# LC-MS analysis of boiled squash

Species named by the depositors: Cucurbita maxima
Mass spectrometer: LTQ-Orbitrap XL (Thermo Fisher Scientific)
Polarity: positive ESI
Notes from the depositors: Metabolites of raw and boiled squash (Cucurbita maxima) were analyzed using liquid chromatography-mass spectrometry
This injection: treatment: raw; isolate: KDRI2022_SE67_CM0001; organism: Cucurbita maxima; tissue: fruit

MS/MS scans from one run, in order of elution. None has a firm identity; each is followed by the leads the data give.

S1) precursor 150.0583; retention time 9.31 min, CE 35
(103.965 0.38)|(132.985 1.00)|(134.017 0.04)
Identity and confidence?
Ion formula probably C5H12NO2S+. A better scan would help confirm this. Much of the strong signal is not assigned to this ion.

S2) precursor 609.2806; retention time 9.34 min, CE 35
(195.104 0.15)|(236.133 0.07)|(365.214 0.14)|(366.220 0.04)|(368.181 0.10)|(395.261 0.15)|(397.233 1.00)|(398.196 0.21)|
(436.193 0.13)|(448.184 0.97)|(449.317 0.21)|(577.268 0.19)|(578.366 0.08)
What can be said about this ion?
[M+H]+ of C33H40N2O9; best candidate, uncertain: Reserpine, COC(=O)C1C2CC3c4[nH]c5cc(OC)ccc5c4CCN3CC2CC(OC(=O)c2cc(OC)c(OC)c(OC)c2)C1OC. A better scan would help confirm this.
Candidates for C33H40N2O9 [M+H]+, with the chance of each: Reserpine, COC(=O)C1C2CC3c4[nH]c5cc(OC)ccc5c4CCN3CC2CC(OC(=O)c2cc(OC)c(OC)c(OC)c2)C1OC: 66% | Methoserpidine, COC(=O)C1C2CC3c4[nH]c5ccc(OC)cc5c4CCN3CC2CC(OC(=O)c2cc(OC)c(OC)c(OC)c2)C1OC: 15% | other: 19%
Fragment ions: 397.233 C20H33N2O6+ | 398.196 C23H28NO5+ | 436.193 C22H30NO8+

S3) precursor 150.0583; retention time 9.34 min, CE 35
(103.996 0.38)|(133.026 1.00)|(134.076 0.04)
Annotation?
Ion formula probably C5H12NO2S+. A better scan would help confirm this. Much of the strong signal is not assigned to this ion.

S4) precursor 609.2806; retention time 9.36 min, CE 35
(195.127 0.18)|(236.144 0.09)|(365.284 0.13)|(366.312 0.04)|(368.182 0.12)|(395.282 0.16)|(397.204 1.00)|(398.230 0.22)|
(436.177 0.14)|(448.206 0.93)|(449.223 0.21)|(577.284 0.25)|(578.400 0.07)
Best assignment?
[M+H]+ of C33H40N2O9; best candidate, uncertain: Reserpine, COC(=O)C1C2CC3c4[nH]c5cc(OC)ccc5c4CCN3CC2CC(OC(=O)c2cc(OC)c(OC)c(OC)c2)C1OC. Likely class: Corynanthean-type alkaloids.
Candidates for C33H40N2O9 [M+H]+, with the chance of each: Reserpine, COC(=O)C1C2CC3c4[nH]c5cc(OC)ccc5c4CCN3CC2CC(OC(=O)c2cc(OC)c(OC)c(OC)c2)C1OC: 56% | Methoserpidine, COC(=O)C1C2CC3c4[nH]c5ccc(OC)cc5c4CCN3CC2CC(OC(=O)c2cc(OC)c(OC)c(OC)c2)C1OC: 7% | other: 37%
Fragment ions: 236.144 C17H18N+ | 365.284 C26H37O+ | 398.230 C24H32NO4+ | 436.177 C25H26NO6+ | 449.223 C30H29N2O2+

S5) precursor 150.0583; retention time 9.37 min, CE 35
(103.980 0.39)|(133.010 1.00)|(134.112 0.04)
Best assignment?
Ion formula probably C5H12NO2S+. A better scan would help confirm this. Much of the strong signal is not assigned to this ion.

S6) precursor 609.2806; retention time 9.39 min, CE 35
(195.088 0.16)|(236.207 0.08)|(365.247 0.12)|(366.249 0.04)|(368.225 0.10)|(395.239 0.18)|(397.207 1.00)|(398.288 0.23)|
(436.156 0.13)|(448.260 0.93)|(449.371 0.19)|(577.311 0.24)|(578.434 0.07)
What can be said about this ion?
[M+H]+ of C33H40N2O9; best candidate, uncertain: Reserpine, COC(=O)C1C2CC3c4[nH]c5cc(OC)ccc5c4CCN3CC2CC(OC(=O)c2cc(OC)c(OC)c(OC)c2)C1OC.
Candidates for C33H40N2O9 [M+H]+, with the chance of each: Reserpine, COC(=O)C1C2CC3c4[nH]c5cc(OC)ccc5c4CCN3CC2CC(OC(=O)c2cc(OC)c(OC)c(OC)c2)C1OC: 57% | Methoserpidine, COC(=O)C1C2CC3c4[nH]c5ccc(OC)cc5c4CCN3CC2CC(OC(=O)c2cc(OC)c(OC)c(OC)c2)C1OC: 6% | other: 37%
Fragment ions: 365.247 C25H33O2+ | 398.288 C29H36N+ | 436.156 C21H26NO9+

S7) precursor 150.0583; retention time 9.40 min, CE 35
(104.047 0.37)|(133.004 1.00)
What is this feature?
Ion formula probably C5H12NO2S+. A better scan would help confirm this. Much of the strong signal is not assigned to this ion.

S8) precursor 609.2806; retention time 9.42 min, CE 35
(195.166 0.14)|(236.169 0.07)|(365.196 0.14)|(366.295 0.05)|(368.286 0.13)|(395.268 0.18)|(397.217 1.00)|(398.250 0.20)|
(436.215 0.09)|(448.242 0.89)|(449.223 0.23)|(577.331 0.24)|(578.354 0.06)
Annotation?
Ion formula probably C33H41N2O9+.

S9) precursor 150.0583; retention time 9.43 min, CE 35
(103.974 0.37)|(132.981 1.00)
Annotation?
Ion formula probably C5H12NO2S+. A better scan would help confirm this. Much of the strong signal is not assigned to this ion.

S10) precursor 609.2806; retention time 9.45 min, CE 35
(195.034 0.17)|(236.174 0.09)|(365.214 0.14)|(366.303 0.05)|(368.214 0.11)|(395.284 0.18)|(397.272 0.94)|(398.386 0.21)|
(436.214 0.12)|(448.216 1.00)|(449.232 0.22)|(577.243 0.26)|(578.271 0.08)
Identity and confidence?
[M+H]+ of C33H40N2O9; best candidate, uncertain: Reserpine, COC(=O)C1C2CC3c4[nH]c5cc(OC)ccc5c4CCN3CC2CC(OC(=O)c2cc(OC)c(OC)c(OC)c2)C1OC. A better scan would help confirm this.
Candidates for C33H40N2O9 [M+H]+, with the chance of each: Reserpine, COC(=O)C1C2CC3c4[nH]c5cc(OC)ccc5c4CCN3CC2CC(OC(=O)c2cc(OC)c(OC)c(OC)c2)C1OC: 66% | Methoserpidine, COC(=O)C1C2CC3c4[nH]c5ccc(OC)cc5c4CCN3CC2CC(OC(=O)c2cc(OC)c(OC)c(OC)c2)C1OC: 15% | other: 19%
Fragment ions: 436.214 C26H30NO5+

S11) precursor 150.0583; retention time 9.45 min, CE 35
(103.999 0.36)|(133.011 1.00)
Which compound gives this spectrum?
Ion formula probably C5H12NO2S+. A better scan would help confirm this. Much of the strong signal is not assigned to this ion.

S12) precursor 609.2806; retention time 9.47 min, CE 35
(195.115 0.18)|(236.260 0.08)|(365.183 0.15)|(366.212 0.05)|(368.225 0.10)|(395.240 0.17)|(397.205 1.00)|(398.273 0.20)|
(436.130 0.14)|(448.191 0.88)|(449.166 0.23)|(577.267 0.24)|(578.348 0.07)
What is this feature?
Likely Reserpine, COC(=O)C1C2CC3c4[nH]c5cc(OC)ccc5c4CCN3CC2CC(OC(=O)c2cc(OC)c(OC)c(OC)c2)C1OC (C33H40N2O9, [M+H]+).
Candidates for C33H40N2O9 [M+H]+, with the chance of each: Reserpine, COC(=O)C1C2CC3c4[nH]c5cc(OC)ccc5c4CCN3CC2CC(OC(=O)c2cc(OC)c(OC)c(OC)c2)C1OC: 71% | Methoserpidine, COC(=O)C1C2CC3c4[nH]c5ccc(OC)cc5c4CCN3CC2CC(OC(=O)c2cc(OC)c(OC)c(OC)c2)C1OC: 17% | other: 12%
Fragment ions: 195.115 C15H15+ | 366.212 C16H32NO8+ | 448.191 C30H26NO3+

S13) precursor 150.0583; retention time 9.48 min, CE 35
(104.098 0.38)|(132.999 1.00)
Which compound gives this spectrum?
Ion formula probably C5H12NO2S+. A better scan would help confirm this. Much of the strong signal is not assigned to this ion.

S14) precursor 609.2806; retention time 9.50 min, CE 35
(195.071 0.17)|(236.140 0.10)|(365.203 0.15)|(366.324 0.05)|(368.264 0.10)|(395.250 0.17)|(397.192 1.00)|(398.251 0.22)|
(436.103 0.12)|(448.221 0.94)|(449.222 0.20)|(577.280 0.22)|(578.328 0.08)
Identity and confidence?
Ion formula probably C33H41N2O9+.
Candidates for C33H40N2O9 [M+H]+, with the chance of each: Reserpine, COC(=O)C1C2CC3c4[nH]c5cc(OC)ccc5c4CCN3CC2CC(OC(=O)c2cc(OC)c(OC)c(OC)c2)C1OC: 30% | Methoserpidine, COC(=O)C1C2CC3c4[nH]c5ccc(OC)cc5c4CCN3CC2CC(OC(=O)c2cc(OC)c(OC)c(OC)c2)C1OC: 8% | other: 62%
Fragment ions: 365.203 C26H25N2+ | 395.250 C28H31N2+ | 436.103 C23H18NO8+

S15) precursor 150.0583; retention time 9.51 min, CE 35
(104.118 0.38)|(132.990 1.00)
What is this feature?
Ion formula probably C5H12NO2S+. A better scan would help confirm this. Much of the strong signal is not assigned to this ion.

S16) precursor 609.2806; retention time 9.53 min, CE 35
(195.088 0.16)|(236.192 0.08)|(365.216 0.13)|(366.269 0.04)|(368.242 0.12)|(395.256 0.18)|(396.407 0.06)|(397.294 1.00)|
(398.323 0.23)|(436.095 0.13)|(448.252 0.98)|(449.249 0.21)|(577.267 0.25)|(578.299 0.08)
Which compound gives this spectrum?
The ion is C33H41N2O9+. A better scan would help confirm this.
